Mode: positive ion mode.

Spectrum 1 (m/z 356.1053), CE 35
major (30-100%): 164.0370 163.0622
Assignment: Composition C16H19O9+; not identified further. What was isolated is the M+1 isotope of that ion. Elutes at 1001 s.

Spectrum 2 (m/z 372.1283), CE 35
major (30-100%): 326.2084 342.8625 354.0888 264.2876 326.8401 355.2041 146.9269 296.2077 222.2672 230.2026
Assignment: Composition C16H22NO9+; not identified further. Another ion of the same compound would help confirm this. Some main peaks are unassigned, so the spectrum may be mixed. Elutes at 1000 s.

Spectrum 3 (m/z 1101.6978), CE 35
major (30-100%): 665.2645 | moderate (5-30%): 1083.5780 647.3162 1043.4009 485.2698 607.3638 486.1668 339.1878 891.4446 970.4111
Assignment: [M+H]+ of C60H92N8O11; a weak lead is Aureobasidin A, CCC(C)C1NC(=O)C2CCCN2C(=O)C(Cc2ccccc2)N(C)C(=O)C(Cc2ccccc2)NC(=O)C(C(C)C)N(C)C(=O)C(C(C)CC)OC(=O)C(C(C)(C)O)N(C)C(=O)C(CC(C)C)NC(=O)C(C(C)C)N(C)C1=O or something close to it. This scan alone may not settle the call. Estimated probability 0.52. Elutes at 1001 s.
Candidates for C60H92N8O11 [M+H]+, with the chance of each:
  Aureobasidin A, CCC(C)C1NC(=O)C2CCCN2C(=O)C(Cc2ccccc2)N(C)C(=O)C(Cc2ccccc2)NC(=O)C(C(C)C)N(C)C(=O)C(C(C)CC)OC(=O)C(C(C)(C)O)N(C)C(=O)C(CC(C)C)NC(=O)C(C(C)C)N(C)C1=O: 52%
  CCC(C)C1OC(=O)C(C(C)(C)O)N(C)C(=O)C(CC(C)C)NC(=O)C(C(C)C)N(C)C(=O)C(CC(C)C)NC(=O)C2CCCN2C(=O)C(Cc2ccccc2)N(C)C(=O)C(Cc2ccccc2)NC(=O)C(C(C)C)N(C)C1=O: 4%
  none of these: 44%

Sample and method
Study organism: Brassica oleracea var. capitata
Mass spectrometer: LTQ-FT (Thermo Fisher Scientific)
This injection: tissue: leaf; cultivar: Satsuki Jouou; organism: Brassica oleracea var. capitata
Title: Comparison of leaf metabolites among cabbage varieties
